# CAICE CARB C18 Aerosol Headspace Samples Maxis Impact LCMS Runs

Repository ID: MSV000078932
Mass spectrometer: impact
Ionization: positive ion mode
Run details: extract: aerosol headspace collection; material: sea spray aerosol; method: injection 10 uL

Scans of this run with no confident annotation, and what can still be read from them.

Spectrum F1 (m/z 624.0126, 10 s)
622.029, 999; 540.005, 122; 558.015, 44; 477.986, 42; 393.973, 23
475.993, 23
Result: Likely inorganic or metal-containing ion. A better scan would help confirm this.

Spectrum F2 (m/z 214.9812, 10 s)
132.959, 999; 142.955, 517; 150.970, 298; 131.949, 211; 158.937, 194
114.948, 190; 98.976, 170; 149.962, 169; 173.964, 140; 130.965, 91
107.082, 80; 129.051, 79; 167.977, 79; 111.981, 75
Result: Likely inorganic or metal-containing ion.

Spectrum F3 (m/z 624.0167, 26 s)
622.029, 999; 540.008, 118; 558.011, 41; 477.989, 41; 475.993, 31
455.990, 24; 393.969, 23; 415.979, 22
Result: Likely inorganic or metal-containing ion. A better scan would help confirm this.

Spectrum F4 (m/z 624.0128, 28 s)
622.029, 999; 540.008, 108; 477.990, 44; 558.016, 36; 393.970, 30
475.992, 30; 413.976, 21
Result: Likely inorganic or metal-containing ion. A better scan would help confirm this.

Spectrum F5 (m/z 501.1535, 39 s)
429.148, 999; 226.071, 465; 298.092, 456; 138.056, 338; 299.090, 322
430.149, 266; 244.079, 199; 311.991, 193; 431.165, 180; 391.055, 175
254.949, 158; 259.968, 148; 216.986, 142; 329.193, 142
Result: No formula scored well. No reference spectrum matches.

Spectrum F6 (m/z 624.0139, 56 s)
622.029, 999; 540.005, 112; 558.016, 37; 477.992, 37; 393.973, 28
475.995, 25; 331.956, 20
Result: Likely inorganic or metal-containing ion. A better scan would help confirm this.

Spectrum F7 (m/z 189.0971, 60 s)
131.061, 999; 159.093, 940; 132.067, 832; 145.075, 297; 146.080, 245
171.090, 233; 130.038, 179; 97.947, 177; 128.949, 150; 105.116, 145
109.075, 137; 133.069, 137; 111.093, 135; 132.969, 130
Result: By mass alone: 146.080 C6H12NO3+. No formula scored well. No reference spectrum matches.

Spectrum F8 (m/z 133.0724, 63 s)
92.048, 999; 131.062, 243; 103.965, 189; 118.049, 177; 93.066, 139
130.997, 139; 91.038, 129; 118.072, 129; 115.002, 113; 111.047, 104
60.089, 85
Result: By mass alone: 118.049 C4H8NO3+, 91.038 C3H7O3+. No formula scored well. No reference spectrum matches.

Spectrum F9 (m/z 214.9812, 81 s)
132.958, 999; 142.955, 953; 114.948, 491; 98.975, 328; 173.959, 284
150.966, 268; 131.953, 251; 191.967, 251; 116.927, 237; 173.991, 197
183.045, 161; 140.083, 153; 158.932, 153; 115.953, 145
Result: Likely inorganic or metal-containing ion. A better scan would help confirm this.

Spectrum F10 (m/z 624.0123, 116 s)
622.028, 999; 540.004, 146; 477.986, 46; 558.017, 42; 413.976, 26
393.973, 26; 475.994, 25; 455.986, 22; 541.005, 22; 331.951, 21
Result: Likely inorganic or metal-containing ion. A better scan would help confirm this.

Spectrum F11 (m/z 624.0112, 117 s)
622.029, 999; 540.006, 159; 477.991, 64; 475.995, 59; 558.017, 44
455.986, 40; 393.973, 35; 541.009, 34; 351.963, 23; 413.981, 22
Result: Likely inorganic or metal-containing ion. A better scan would help confirm this.

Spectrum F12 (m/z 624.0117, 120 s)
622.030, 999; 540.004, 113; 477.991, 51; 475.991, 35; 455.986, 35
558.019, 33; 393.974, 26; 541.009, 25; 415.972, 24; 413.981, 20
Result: Likely inorganic or metal-containing ion. A better scan would help confirm this.

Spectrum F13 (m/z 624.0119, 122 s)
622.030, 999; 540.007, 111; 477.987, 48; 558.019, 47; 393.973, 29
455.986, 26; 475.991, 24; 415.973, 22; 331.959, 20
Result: Likely inorganic or metal-containing ion. A better scan would help confirm this.

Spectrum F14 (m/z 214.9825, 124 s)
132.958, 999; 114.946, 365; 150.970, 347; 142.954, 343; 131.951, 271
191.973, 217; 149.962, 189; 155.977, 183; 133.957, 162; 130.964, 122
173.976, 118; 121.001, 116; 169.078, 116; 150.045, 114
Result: Likely inorganic or metal-containing ion. A better scan would help confirm this.

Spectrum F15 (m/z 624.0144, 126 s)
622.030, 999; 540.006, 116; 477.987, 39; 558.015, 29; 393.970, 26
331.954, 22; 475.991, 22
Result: Likely inorganic or metal-containing ion.

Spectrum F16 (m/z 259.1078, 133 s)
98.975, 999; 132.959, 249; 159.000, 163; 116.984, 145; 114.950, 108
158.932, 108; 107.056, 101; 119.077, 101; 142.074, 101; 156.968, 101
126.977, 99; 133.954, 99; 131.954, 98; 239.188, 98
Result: No formula scored well. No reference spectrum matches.

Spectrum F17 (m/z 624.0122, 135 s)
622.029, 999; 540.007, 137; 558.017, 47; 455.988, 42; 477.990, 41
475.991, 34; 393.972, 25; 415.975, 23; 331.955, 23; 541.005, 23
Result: Likely inorganic or metal-containing ion. A better scan would help confirm this.

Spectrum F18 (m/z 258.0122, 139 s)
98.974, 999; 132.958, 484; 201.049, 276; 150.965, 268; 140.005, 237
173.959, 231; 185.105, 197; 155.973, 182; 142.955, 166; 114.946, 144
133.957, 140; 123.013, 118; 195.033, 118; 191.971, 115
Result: No formula scored well. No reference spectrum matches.

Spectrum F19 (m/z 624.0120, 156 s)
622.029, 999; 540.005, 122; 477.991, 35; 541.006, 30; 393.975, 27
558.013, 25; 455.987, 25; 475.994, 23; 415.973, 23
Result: Likely inorganic or metal-containing ion. A better scan would help confirm this.

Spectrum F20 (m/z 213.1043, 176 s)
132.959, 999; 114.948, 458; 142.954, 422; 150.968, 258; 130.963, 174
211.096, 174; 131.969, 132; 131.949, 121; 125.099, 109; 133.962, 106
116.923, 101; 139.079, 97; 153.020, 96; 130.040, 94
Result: No formula scored well. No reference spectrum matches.

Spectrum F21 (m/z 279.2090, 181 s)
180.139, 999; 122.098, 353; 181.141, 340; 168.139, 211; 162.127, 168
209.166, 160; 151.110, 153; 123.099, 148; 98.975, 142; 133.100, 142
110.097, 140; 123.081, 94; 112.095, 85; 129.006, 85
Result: By mass alone: 122.098 C8H12N+, 110.097 C7H12N+. No formula scored well. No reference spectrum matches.

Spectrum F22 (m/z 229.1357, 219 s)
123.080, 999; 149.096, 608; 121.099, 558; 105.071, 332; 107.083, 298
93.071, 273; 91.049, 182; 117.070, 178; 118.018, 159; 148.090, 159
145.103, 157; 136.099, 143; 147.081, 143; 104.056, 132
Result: Formula candidates: C11H21N2OS+ (score 0.62, explains 67%). Top candidate: [M+H]+ of C11H20N2OS. If C11H21N2OS+: main product ions: 149.096 C10H13O+, 145.103 C11H13+, 123.080 C8H11O+, 121.099 C9H13+, 117.070 C9H9+, 105.071 C8H9+, 93.071 C7H9+. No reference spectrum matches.

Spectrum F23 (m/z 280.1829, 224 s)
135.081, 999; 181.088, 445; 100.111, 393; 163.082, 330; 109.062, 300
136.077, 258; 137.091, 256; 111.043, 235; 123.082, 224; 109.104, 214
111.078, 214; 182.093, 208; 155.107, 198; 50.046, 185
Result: By mass alone: 100.111 C6H14N+. No formula scored well. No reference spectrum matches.

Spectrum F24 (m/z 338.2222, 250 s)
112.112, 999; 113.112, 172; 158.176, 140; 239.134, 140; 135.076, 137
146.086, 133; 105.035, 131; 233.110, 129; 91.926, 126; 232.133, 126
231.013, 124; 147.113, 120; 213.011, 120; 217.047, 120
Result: Best ion formula, uncertain: C19H29N3NaO+. This ion alone may not settle the call. Much of the strong signal is not assigned to this ion.

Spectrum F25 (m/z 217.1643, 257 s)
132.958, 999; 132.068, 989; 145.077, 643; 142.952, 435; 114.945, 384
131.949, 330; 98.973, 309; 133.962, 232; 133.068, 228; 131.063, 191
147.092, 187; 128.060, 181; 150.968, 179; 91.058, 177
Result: Best ion formula, uncertain: C12H22N2Na+. This ion alone may not settle the call. Much of the strong signal is not assigned to this ion.

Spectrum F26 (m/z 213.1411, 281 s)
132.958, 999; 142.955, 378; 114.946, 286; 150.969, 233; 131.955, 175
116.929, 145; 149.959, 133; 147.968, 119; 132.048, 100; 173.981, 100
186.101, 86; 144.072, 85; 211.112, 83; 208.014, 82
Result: No formula scored well. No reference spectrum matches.

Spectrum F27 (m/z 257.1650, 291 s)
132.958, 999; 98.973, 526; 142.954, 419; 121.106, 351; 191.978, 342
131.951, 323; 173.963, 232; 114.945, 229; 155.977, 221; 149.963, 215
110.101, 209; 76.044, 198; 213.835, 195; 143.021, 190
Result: No formula scored well. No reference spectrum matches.

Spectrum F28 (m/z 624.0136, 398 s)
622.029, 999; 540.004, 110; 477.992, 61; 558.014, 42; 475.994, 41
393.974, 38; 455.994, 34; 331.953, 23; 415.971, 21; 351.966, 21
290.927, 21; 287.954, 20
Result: Likely inorganic or metal-containing ion. A better scan would help confirm this.

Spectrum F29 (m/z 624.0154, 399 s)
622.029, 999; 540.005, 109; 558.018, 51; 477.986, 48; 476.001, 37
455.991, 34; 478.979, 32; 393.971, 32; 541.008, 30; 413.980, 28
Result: Likely inorganic or metal-containing ion. A better scan would help confirm this.
